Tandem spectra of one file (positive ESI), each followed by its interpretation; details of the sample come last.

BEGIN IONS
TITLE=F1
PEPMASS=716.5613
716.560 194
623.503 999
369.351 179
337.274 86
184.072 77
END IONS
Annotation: Candidate ion formulas, none certain: C47H74NO4+, score 0.48; C40H79NO7P+, score 0.33. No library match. RT 362 s.

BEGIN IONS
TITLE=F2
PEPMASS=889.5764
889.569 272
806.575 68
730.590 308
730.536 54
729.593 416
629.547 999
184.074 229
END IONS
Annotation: The ion is C47H86O13P+. RT 368 s.

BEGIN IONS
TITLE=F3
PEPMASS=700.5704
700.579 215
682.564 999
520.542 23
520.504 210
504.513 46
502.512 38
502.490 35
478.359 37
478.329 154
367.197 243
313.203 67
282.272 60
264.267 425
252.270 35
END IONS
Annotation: The ion is C40H78NO8+. This scan alone may not settle the call. RT 369 s.

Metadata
Source: Rattus norvegicus
Preparation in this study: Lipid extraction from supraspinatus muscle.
Sample: health: rotator cuff tear; time: 60 days after surgery; setting: right shoulder; material: supraspinatus muscle
Title: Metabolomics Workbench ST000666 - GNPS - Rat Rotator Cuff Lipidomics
